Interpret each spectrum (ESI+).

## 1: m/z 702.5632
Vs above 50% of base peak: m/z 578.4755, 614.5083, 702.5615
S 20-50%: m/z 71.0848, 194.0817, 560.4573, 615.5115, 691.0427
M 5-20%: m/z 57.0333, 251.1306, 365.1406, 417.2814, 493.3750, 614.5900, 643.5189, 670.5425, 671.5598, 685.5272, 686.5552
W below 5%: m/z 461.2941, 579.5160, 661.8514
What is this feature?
By mass alone: 71.0848 C5H11+, 57.0333 C3H5O+. No confident formula. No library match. Observed at 664 s.

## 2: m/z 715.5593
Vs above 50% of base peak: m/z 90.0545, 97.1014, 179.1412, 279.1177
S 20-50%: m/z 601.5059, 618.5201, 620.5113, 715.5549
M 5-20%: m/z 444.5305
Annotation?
By mass alone: 97.1014 C7H13+, 90.0545 C3H8NO2+. No confident formula. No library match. Observed at 665 s.

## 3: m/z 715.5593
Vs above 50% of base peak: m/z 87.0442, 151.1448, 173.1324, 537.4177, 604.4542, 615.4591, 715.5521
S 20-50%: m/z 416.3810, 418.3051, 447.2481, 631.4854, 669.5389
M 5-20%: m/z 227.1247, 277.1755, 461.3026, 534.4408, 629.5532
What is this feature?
Neutral losses: C3H2O3 to 629.5532. By mass alone: 173.1324 C13H17+, 87.0442 C4H7O2+. No confident formula. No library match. Observed at 665 s.

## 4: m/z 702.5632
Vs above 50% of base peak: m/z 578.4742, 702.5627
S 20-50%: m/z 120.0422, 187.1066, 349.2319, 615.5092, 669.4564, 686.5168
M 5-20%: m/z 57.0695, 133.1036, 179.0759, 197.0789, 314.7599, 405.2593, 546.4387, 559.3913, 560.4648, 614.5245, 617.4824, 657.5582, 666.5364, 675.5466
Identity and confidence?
Neutral losses: HCN to 675.5466, 2 H2O to 666.5364. By mass alone: 57.0695 C4H9+. No confident formula. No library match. Observed at 665 s.

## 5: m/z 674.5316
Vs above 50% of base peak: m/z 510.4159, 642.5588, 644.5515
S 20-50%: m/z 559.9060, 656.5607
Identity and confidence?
Likely inorganic or metal-containing ion. Observed at 667 s.

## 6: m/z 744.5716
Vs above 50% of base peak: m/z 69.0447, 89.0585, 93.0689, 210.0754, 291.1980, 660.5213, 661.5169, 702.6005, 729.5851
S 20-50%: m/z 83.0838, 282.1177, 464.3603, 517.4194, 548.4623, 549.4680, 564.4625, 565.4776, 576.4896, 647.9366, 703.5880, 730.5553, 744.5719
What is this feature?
By mass alone: 93.0689 C7H9+, 89.0585 C4H9O2+, 69.0447 C3H5N2+. No confident formula. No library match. Observed at 669 s.

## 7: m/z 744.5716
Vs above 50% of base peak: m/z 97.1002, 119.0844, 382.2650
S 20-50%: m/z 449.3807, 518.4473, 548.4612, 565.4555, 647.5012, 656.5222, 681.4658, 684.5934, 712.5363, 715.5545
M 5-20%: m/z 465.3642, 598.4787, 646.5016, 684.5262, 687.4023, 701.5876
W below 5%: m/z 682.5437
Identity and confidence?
By mass alone: 119.0844 C9H11+, 97.1002 C7H13+. No confident formula. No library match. Observed at 669 s.

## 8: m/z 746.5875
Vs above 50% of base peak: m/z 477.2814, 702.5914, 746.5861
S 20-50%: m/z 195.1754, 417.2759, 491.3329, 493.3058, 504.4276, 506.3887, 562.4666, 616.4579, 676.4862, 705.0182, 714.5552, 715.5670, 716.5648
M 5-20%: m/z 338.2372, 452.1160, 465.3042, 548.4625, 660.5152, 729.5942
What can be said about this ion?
Neutral losses: CH4O to 714.5552, CO2 to 702.5914. No confident formula. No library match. Observed at 671 s.

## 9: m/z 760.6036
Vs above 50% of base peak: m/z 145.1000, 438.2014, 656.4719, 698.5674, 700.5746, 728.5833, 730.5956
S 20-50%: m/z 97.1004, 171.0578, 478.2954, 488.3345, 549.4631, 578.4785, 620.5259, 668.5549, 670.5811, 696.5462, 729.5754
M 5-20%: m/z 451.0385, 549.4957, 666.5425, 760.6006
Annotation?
By mass alone: 145.1000 C11H13+, 97.1004 C7H13+. No confident formula. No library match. Observed at 672 s.

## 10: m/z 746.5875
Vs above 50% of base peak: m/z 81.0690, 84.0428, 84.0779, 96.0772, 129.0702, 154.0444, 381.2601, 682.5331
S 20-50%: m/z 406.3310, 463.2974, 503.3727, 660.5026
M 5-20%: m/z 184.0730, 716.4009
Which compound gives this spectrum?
By mass alone: 129.0702 C10H9+, 81.0690 C6H9+. No confident formula. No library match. Observed at 672 s.

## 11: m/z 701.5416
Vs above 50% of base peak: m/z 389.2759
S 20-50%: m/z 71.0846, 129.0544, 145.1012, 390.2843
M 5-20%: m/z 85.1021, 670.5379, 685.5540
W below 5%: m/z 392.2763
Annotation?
By mass alone: 145.1012 C11H13+, 129.0544 C6H9O3+, 71.0846 C5H11+. No confident formula. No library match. Observed at 673 s.

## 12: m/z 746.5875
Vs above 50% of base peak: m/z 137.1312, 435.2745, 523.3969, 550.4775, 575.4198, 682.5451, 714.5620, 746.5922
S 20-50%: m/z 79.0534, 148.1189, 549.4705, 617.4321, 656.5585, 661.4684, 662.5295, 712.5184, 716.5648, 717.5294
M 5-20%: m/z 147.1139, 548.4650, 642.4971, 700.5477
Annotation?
By mass alone: 137.1312 C10H17+, 79.0534 C6H7+. No confident formula. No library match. Observed at 673 s.

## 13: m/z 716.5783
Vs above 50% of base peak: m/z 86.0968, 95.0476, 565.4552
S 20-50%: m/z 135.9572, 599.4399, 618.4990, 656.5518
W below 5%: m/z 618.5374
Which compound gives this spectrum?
Neutral losses: C2H4O2 to 656.5518. By mass alone: 86.0968 C5H12N+. No confident formula. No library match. Observed at 678 s.

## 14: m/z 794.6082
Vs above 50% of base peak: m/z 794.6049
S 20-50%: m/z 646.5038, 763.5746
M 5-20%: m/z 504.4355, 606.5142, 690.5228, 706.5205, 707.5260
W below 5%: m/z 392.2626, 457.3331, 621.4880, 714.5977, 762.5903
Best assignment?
Best ion formula, uncertain: C44H85NNaO9+. This ion alone may not settle the call. Observed at 679 s.

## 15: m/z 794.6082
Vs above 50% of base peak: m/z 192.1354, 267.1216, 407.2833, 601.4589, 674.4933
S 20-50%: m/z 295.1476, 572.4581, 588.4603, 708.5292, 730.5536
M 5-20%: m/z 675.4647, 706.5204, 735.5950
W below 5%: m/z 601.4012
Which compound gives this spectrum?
Best ion formula, uncertain: C44H85NNaO9+. This ion alone may not settle the call. Observed at 680 s.

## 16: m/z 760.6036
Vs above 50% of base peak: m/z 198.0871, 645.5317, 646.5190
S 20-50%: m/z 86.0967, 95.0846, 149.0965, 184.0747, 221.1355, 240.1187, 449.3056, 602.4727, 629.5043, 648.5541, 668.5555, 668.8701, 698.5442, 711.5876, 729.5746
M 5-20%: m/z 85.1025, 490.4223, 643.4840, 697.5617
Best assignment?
By mass alone: 95.0846 C7H11+, 86.0967 C5H12N+. No confident formula. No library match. Observed at 682 s.

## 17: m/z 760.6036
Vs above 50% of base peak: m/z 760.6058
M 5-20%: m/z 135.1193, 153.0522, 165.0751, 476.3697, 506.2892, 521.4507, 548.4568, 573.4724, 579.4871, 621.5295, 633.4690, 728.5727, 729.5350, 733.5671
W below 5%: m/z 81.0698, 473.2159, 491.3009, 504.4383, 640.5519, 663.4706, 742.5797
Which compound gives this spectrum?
Neutral losses: CH4O to 728.5727. By mass alone: 81.0698 C6H9+. No confident formula. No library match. Observed at 684 s.

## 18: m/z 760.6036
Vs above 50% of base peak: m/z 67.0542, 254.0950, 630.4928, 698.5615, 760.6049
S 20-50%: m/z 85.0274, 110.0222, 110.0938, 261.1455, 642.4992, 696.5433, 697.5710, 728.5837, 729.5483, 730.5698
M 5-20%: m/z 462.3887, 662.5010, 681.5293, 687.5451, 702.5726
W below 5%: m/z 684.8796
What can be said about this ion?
By mass alone: 85.0274 C4H5O2+, 67.0542 C5H7+. No confident formula. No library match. Observed at 685 s.

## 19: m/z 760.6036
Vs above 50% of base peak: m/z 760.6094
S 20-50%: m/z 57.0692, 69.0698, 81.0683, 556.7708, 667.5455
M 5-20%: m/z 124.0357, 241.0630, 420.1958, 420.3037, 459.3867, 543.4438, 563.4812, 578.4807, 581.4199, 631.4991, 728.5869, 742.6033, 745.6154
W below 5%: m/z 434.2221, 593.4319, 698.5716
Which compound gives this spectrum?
By mass alone: 69.0698 C5H9+, 57.0692 C4H9+. No confident formula. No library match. Observed at 686 s.

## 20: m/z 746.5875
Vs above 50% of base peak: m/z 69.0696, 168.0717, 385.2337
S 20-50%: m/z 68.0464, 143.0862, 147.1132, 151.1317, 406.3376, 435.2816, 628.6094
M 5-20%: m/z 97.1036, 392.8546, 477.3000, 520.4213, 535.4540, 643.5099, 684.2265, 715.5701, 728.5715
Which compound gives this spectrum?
Neutral losses: H2O to 728.5715. By mass alone: 69.0696 C5H9+. No confident formula. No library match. Observed at 687 s.

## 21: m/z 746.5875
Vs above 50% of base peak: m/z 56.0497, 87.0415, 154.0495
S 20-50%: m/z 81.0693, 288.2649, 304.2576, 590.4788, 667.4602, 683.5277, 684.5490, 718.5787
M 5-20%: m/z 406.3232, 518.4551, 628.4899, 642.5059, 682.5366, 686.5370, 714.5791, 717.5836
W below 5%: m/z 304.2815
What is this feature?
By mass alone: 154.0495 C7H8NO3+, 81.0693 C6H9+, 56.0497 C3H6N+. No confident formula. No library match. Observed at 688 s.

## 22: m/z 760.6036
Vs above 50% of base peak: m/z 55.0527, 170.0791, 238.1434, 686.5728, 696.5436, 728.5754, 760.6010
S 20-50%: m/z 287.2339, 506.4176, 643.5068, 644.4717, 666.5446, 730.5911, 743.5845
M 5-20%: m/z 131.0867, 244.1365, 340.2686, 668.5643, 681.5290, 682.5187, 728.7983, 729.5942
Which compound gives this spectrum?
Neutral losses: CH2O to 730.5911, CH4O to 728.5754. No confident formula. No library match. Observed at 689 s.

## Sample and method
Sample origin: Tunicata
Instrument: 6545 Q-TOF LC/MS
Preparation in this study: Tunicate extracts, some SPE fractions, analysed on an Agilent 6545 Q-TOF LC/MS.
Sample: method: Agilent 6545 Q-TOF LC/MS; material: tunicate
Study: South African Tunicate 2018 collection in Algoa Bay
